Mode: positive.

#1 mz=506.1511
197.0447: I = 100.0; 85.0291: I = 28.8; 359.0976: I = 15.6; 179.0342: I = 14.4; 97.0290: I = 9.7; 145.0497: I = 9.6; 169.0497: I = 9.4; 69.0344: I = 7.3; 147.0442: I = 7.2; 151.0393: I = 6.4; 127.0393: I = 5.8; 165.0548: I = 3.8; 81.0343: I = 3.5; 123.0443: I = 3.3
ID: Candidate ion formulas, none certain: C20H28NO14+ 0.87. Under C20H28NO14+: fragment formulas: 359.0976 C15H19O10+, 197.0447 C9H9O5+, 179.0342 C9H7O4+, 169.0497 C8H9O4+, 151.0393 C8H7O3+, 147.0442 C9H7O2+, 145.0497 C6H9O4+, 127.0393 C6H7O3+, 97.0290 C5H5O2+, 85.0291 C4H5O2+, 69.0344 C4H5O+. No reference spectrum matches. CE 27.5.

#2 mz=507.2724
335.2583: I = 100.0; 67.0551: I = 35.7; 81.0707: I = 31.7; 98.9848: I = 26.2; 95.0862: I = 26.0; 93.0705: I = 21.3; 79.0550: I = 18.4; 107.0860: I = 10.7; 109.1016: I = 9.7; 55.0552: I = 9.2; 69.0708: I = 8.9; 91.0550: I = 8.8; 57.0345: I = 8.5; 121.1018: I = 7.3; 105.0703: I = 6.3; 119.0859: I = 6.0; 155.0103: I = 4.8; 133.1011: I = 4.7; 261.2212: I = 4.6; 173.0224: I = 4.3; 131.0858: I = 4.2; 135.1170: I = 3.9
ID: Probably LPG 18:3, C24H43O9P, as [M+H]+. Estimated probability 0.89. CE 27.5.
Assigned peaks: 55.0552 = C4H7+; 57.0345 = C3H5O+; 67.0551 = C5H7+; 69.0708 = C5H9+; 79.0550 = C6H7+; 81.0707 = C6H9+; 91.0550 = C7H7+; 93.0705 = C7H9+; 95.0862 = C7H11+; 98.9848 = H4O4P+; 105.0703 = C8H9+; 107.0860 = C8H11+; 109.1016 = C8H13+; 119.0859 = C9H11+; 121.1018 = C9H13+; 131.0858 = C10H11+; 133.1011 = C10H13+; 155.0103 = C3H8O5P+; 261.2212 = C18H29O+; 335.2583 = C21H35O3+ (loss of C3H9O6P)

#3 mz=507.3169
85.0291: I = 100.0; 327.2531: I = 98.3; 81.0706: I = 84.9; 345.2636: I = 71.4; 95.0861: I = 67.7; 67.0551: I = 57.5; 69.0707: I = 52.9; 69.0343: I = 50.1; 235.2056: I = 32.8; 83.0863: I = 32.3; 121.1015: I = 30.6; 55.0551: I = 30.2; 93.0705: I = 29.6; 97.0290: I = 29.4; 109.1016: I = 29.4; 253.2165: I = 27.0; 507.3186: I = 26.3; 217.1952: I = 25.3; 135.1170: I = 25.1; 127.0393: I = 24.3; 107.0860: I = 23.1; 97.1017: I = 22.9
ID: Ion formula probably C25H47O10+. Estimated probability 0.77. CE 27.5.
Assigned peaks: 55.0551 = C4H7+; 67.0551 = C5H7+; 69.0343 = C4H5O+; 69.0707 = C5H9+; 81.0706 = C6H9+; 83.0863 = C6H11+; 85.0291 = C4H5O2+; 93.0705 = C7H9+; 95.0861 = C7H11+; 97.0290 = C5H5O2+; 97.1017 = C7H13+; 107.0860 = C8H11+; 109.1016 = C8H13+; 121.1015 = C9H13+; 127.0393 = C6H7O3+; 135.1170 = C10H15+; 217.1952 = C16H25+; 235.2056 = C16H27O+; 253.2165 = C16H29O2+; 327.2531 = C19H35O4+ (loss of C6H12O6); 345.2636 = C19H37O5+ (loss of C6H10O5); 507.3186 = C25H47O10+ precursor

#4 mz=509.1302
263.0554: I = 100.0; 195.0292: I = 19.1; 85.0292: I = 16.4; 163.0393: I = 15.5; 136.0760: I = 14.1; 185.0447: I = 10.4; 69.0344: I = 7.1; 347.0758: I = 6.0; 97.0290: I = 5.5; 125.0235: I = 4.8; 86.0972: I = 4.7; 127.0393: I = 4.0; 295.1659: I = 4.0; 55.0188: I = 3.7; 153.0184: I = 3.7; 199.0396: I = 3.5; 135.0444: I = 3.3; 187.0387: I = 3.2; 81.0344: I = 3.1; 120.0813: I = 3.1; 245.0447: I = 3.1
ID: Ion formula probably C23H25O13+. Estimated probability 0.59. CE 27.5.
Assigned peaks: 69.0344 = C4H5O+; 85.0292 = C4H5O2+; 97.0290 = C5H5O2+; 125.0235 = C6H5O3+; 127.0393 = C6H7O3+; 163.0393 = C9H7O3+; 185.0447 = C8H9O5+; 195.0292 = C9H7O5+; 263.0554 = C13H11O6+; 347.0758 = C17H15O8+ (loss of C6H10O5)

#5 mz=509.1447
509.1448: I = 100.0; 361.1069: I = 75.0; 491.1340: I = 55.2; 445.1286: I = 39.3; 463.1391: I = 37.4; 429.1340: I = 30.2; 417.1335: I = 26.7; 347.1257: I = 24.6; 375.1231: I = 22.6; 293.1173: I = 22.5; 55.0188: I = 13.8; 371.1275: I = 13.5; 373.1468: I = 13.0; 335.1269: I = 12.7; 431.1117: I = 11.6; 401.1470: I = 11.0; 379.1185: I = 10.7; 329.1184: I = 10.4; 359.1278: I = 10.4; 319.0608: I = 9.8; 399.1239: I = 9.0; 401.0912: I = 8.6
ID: Ion C27H25O10+, likely [M+H]+ of C27H24O10; structure open. Estimated probability 0.78. CE 27.5.
Assigned peaks: 55.0188 = C3H3O+; 293.1173 = C19H17O3+; 319.0608 = C19H11O5+ (loss of C8H14O5); 329.1184 = C22H17O3+ (loss of C5H8O7); 359.1278 = C23H19O4+ (loss of C4H6O6); 361.1069 = C22H17O5+ (loss of C5H8O5); 371.1275 = C24H19O4+ (loss of C3H6O6); 375.1231 = C23H19O5+ (loss of C4H6O5); 379.1185 = C22H19O6+ (loss of C5H6O4); 399.1239 = C25H19O5+ (loss of C2H6O5); 417.1335 = C25H21O6+ (loss of C2H4O4); 429.1340 = C26H21O6+ (loss of CH4O4); 431.1117 = C25H19O7+ (loss of C2H6O3); 445.1286 = C26H21O7+ (loss of CH2O2 + H2O); 463.1391 = C26H23O8+ (loss of CH2O2); 491.1340 = C27H23O9+ (loss of H2O); 509.1448 = C27H25O10+ precursor

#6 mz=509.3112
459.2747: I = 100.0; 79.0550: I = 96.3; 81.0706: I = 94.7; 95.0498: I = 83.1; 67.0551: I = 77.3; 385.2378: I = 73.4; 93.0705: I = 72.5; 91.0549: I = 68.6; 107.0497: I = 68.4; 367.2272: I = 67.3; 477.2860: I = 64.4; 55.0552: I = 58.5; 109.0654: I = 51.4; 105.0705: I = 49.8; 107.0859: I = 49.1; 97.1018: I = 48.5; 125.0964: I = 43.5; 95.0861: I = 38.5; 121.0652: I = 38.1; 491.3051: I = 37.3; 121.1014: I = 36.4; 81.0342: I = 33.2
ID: Ion formula probably C28H45O8+. Estimated probability 0.78. CE 27.5.
Assigned peaks: 55.0552 = C4H7+; 67.0551 = C5H7+; 79.0550 = C6H7+; 81.0342 = C5H5O+; 81.0706 = C6H9+; 91.0549 = C7H7+; 93.0705 = C7H9+; 95.0498 = C6H7O+; 95.0861 = C7H11+; 97.1018 = C7H13+; 105.0705 = C8H9+; 107.0497 = C7H7O+; 107.0859 = C8H11+; 109.0654 = C7H9O+; 121.0652 = C8H9O+; 121.1014 = C9H13+; 125.0964 = C8H13O+; 459.2747 = C27H39O6+ (loss of CH6O2); 477.2860 = C27H41O7+ (loss of CH4O)

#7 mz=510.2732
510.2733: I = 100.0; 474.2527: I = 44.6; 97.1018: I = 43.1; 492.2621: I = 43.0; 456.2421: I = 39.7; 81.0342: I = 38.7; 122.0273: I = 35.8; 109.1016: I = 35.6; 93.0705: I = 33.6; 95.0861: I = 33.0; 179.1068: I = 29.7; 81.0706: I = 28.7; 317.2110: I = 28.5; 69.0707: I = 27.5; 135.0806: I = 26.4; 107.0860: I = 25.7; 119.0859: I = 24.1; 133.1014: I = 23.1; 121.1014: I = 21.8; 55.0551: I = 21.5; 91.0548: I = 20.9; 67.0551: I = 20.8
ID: Neutral losses: H2O to 492.2621, 2 H2O to 474.2527, 3 H2O to 456.2421. Low-mass fragments fit 135.0806 C9H11O+, 133.1014 C10H13+, 121.1014 C9H13+, 119.0859 C9H11+, 109.1016 C8H13+, 107.0860 C8H11+, 97.1018 C7H13+, 95.0861 C7H11+, 93.0705 C7H9+, 91.0548 C7H7+, 81.0706 C6H9+, 81.0342 C5H5O+. Often a marker: 91.0548 (benzyl or tropylium); isomers are possible. Candidate ion formulas, none certain: C23H44NO9S+ 0.25. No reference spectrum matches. CE 27.5.

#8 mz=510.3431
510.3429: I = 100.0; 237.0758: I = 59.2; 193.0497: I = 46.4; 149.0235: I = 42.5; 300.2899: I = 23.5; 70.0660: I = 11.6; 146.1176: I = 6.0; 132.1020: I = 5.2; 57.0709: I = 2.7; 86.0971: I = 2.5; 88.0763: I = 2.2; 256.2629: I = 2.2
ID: Ion formula probably C28H48NO7+. Estimated probability 0.64. CE 27.5.
Structure candidates for C28H47NO7 [M+H]+, most likely first: CCCCCCCCCCCCN(CCOCCO)CCOC(=O)c1ccc(C(=O)OCCO)cc1 (in silico) (17%); something else (83%)
Assigned peaks: 57.0709 = C4H9+; 70.0660 = C4H8N+; 86.0971 = C5H12N+; 132.1020 = C6H14NO2+; 146.1176 = C7H16NO2+; 149.0235 = C8H5O3+; 193.0497 = C10H9O4+; 237.0758 = C12H13O5+; 300.2899 = C18H38NO2+; 510.3429 = C28H48NO7+ precursor

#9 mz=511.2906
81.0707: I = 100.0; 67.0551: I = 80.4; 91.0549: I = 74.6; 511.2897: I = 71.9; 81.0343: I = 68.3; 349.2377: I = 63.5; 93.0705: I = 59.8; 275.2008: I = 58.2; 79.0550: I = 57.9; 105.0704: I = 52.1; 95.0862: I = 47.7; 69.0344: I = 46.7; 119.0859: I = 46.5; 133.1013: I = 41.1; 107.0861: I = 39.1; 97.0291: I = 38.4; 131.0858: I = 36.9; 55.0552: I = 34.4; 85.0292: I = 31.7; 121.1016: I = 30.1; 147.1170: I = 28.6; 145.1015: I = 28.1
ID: Ion formula probably C27H43O9+. Estimated probability 0.81. CE 27.5.
Assigned peaks: 55.0552 = C4H7+; 67.0551 = C5H7+; 69.0344 = C4H5O+; 79.0550 = C6H7+; 81.0343 = C5H5O+; 81.0707 = C6H9+; 85.0292 = C4H5O2+; 91.0549 = C7H7+; 93.0705 = C7H9+; 95.0862 = C7H11+; 97.0291 = C5H5O2+; 105.0704 = C8H9+; 107.0861 = C8H11+; 119.0859 = C9H11+; 121.1016 = C9H13+; 131.0858 = C10H11+; 133.1013 = C10H13+; 145.1015 = C11H13+; 147.1170 = C11H15+; 275.2008 = C18H27O2+; 349.2377 = C21H33O4+ (loss of C6H10O5); 511.2897 = C27H43O9+ precursor

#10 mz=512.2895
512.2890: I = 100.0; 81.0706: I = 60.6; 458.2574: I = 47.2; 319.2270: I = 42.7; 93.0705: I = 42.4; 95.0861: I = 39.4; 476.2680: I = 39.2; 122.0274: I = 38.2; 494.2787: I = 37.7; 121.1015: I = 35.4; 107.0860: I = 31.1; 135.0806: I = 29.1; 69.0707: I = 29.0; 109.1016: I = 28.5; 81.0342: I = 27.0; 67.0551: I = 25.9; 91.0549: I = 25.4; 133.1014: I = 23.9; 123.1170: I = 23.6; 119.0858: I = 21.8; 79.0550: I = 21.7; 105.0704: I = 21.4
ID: Neutral losses: H2O to 494.2787, 2 H2O to 476.2680, 3 H2O to 458.2574. Low-mass fragments fit 135.0806 C9H11O+, 133.1014 C10H13+, 123.1170 C9H15+, 121.1015 C9H13+, 119.0858 C9H11+, 109.1016 C8H13+, 107.0860 C8H11+, 105.0704 C8H9+, 95.0861 C7H11+, 93.0705 C7H9+, 91.0549 C7H7+, 81.0706 C6H9+, 81.0342 C5H5O+, 79.0550 C6H7+. Often a marker: 91.0549 (benzyl or tropylium); isomers are possible. Candidate ion formulas, none certain: C23H46NO9S+ 0.27. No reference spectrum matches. CE 27.5.

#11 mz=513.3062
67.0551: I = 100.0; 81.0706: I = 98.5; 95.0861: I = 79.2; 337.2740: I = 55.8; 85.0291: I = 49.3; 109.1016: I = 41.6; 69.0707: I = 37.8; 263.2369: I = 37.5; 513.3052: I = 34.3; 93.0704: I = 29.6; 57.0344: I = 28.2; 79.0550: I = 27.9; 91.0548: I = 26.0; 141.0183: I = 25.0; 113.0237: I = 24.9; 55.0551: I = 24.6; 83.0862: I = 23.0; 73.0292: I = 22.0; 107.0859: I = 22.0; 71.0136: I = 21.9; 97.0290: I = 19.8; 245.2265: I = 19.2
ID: [M+H-H2O]+ of C27H46O10; a weak lead is CCCCCCCCC=CCCCCCCCC(=O)OCC(O)COC(=O)CC(O)(CC(=O)O)C(=O)O or something close to it. Likely class: Fatty Acyls. Estimated probability 0.50. CE 27.5.
Assigned peaks: 55.0551 = C4H7+; 57.0344 = C3H5O+; 67.0551 = C5H7+; 69.0707 = C5H9+; 71.0136 = C3H3O2+; 73.0292 = C3H5O2+; 79.0550 = C6H7+; 81.0706 = C6H9+; 83.0862 = C6H11+; 85.0291 = C4H5O2+; 91.0548 = C7H7+; 93.0704 = C7H9+; 95.0861 = C7H11+; 97.0290 = C5H5O2+; 107.0859 = C8H11+; 109.1016 = C8H13+; 113.0237 = C5H5O3+; 141.0183 = C6H5O4+; 245.2265 = C18H29+; 263.2369 = C18H31O+; 337.2740 = C21H37O3+ (loss of C6H8O6); 513.3052 = C27H45O9+ precursor

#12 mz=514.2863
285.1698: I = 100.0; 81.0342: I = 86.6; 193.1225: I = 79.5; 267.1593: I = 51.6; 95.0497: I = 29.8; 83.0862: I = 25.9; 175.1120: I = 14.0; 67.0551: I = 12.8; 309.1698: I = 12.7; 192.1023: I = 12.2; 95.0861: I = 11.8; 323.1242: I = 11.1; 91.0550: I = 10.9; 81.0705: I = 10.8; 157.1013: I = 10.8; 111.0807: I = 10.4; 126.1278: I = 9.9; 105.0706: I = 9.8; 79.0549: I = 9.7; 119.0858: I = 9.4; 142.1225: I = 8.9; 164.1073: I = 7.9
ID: Ion C22H44NO12+, likely [M+NH4]+ of C22H40O12; structure open. Estimated probability 0.95. CE 27.5.
Assigned peaks: 67.0551 = C5H7+; 79.0549 = C6H7+; 81.0342 = C5H5O+; 81.0705 = C6H9+; 83.0862 = C6H11+; 91.0550 = C7H7+; 95.0497 = C6H7O+; 95.0861 = C7H11+; 105.0706 = C8H9+; 111.0807 = C7H11O+; 119.0858 = C9H11+; 157.1013 = C12H13+; 164.1073 = C10H14NO+; 175.1120 = C12H15O+; 192.1023 = C11H14NO2+; 193.1225 = C12H17O2+; 267.1593 = C15H23O4+

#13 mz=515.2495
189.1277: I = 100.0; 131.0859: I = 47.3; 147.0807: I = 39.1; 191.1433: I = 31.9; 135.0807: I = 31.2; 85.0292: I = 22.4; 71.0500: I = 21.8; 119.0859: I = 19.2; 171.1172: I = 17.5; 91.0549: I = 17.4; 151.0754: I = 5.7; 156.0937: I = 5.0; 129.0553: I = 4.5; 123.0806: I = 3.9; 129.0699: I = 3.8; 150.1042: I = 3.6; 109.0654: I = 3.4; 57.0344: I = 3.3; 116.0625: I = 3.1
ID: Ion formula probably C25H39O11+. Estimated probability 0.59. CE 27.5.
Assigned peaks: 71.0500 = C4H7O+; 85.0292 = C4H5O2+; 91.0549 = C7H7+; 119.0859 = C9H11+; 129.0553 = C6H9O3+; 131.0859 = C10H11+; 135.0807 = C9H11O+; 147.0807 = C10H11O+; 151.0754 = C9H11O2+; 171.1172 = C13H15+; 189.1277 = C13H17O+; 191.1433 = C13H19O+

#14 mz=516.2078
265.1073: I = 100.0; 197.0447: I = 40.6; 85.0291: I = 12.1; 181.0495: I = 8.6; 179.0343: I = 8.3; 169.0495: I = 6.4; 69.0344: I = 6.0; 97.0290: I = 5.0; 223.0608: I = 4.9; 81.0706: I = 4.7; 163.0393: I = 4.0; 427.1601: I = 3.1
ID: Ion C23H34NO12+, likely [M+NH4]+ of C23H30O12; structure open. Estimated probability 0.85. CE 27.5.
Assigned peaks: 69.0344 = C4H5O+; 81.0706 = C6H9+; 85.0291 = C4H5O2+; 97.0290 = C5H5O2+; 163.0393 = C9H7O3+; 169.0495 = C8H9O4+; 179.0343 = C9H7O4+; 181.0495 = C9H9O4+; 197.0447 = C9H9O5+; 223.0608 = C11H11O5+; 265.1073 = C14H17O5+

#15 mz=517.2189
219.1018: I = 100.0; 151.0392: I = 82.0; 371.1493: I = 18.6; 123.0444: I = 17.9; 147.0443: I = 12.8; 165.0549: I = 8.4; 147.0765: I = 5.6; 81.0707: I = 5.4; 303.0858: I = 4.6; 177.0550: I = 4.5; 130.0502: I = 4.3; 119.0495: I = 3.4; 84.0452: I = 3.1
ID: Low-mass fragments fit 147.0765 C5H11N2O3+, 123.0444 C7H7O2+, 81.0707 C6H9+. Candidate ion formulas, none certain: C26H33N2O9+ 0.17. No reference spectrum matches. CE 27.5.

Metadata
Study organism: Pleuropterus multiflorus
MS platform: Q Exactive
Project: Reference metabolome of Pleuropterus multiflorus, several tissues, redundant spectra removed
